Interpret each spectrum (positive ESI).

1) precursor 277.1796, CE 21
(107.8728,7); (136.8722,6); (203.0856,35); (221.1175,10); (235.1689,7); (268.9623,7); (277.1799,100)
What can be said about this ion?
Tentative composition C17H25O3+. Elutes at 28.6 min.

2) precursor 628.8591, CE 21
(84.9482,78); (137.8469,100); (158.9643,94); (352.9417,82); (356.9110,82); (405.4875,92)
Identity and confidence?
Reads as inorganic or metal-containing ion. Elutes at 28.7 min.

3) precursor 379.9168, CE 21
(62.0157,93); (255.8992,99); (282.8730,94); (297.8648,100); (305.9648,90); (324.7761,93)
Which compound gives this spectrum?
Reads as inorganic or metal-containing ion. Elutes at 28.7 min.

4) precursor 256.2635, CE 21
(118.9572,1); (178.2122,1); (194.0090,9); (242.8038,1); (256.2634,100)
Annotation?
Tentative composition C16H34NO+. Elutes at 28.7 min.

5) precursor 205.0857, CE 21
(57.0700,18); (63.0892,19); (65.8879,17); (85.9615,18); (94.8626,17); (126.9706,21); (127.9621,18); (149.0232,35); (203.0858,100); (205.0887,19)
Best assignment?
Tentative composition C12H13O3+. This scan alone may not settle the call. Elutes at 28.7 min.

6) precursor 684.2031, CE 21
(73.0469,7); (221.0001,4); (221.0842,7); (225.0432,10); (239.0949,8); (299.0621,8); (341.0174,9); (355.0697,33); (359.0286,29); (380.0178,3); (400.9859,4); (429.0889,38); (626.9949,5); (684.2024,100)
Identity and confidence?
Reads as siloxane background ion. Elutes at 28.7 min.

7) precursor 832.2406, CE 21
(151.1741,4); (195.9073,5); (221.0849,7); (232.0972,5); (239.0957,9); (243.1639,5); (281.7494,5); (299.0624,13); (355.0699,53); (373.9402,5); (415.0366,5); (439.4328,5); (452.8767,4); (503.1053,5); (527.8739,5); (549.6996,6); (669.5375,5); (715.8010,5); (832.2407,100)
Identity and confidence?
Reads as siloxane background ion. Elutes at 28.7 min.

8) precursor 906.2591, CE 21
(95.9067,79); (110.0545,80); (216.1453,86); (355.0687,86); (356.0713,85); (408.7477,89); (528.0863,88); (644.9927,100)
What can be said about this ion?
Reads as siloxane background ion. This scan alone may not settle the call. Elutes at 28.7 min.

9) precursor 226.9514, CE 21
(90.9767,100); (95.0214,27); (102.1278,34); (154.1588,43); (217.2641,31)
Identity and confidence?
Reads as inorganic or metal-containing ion. This scan alone may not settle the call. Elutes at 28.7 min.

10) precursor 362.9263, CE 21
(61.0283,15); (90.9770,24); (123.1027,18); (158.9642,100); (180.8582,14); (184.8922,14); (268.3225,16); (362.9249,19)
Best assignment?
Reads as inorganic or metal-containing ion. Elutes at 28.7 min.

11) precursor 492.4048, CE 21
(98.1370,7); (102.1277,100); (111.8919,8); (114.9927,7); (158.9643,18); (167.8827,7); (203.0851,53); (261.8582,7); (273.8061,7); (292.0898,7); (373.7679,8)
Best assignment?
Tentative composition C30H54NO4+. This scan alone may not settle the call. Elutes at 28.7 min.
Peak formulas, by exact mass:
102.1277 C6H16N+

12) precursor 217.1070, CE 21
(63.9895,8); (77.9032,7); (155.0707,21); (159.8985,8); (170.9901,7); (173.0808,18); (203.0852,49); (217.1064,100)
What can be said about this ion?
Not annotated. Elutes at 28.7 min.

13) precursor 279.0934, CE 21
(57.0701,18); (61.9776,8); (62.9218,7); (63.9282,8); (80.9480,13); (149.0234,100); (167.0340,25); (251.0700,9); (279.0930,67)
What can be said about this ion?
Tentative composition C18H16OP+. The call may need more than this one scan. Much of the strong signal is not assigned to this ion. The spectrum may be mixed. Elutes at 28.7 min.

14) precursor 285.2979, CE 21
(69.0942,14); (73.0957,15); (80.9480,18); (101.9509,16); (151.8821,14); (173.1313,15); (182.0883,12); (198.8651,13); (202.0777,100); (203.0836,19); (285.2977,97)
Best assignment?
Tentative composition C18H38NO+. What was isolated is the M+1 isotope of that ion. The spectrum may be mixed. Elutes at 28.7 min.

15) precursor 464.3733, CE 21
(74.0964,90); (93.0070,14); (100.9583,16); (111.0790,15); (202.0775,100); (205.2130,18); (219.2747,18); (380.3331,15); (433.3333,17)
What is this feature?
Tentative composition C28H50NO4+. Elutes at 28.7 min.

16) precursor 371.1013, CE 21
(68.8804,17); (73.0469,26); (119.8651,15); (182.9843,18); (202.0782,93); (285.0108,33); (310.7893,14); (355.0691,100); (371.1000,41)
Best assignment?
Reads as siloxane background ion. This scan alone may not settle the call. Elutes at 28.7 min.

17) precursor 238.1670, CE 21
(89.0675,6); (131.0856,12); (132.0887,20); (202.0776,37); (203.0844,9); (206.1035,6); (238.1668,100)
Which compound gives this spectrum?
Tentative composition C18H21+. What was isolated is the M+1 isotope of that ion. Elutes at 28.7 min.

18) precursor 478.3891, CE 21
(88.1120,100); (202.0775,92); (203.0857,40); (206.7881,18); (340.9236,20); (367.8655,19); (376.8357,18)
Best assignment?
Tentative composition C29H52NO4+. Elutes at 28.8 min.

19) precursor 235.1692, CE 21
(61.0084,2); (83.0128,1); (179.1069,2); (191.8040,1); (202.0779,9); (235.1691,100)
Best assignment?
Tentative composition C15H23O2+. Elutes at 28.8 min.

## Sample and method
Organism or sample type: Homo sapiens; human cytomegalovirus
Acquired on: Thermo Orbitrap Exploris 240
This injection: method: positive mode, reversed phase C18; strain: primary human foreskin fibroblasts (HFF); time: 72 hours post infection; dose: 100 ug/mL; treatment: HCMV infection with phosphonoacetic acid; material: cultured primary fibroblast cells
Project: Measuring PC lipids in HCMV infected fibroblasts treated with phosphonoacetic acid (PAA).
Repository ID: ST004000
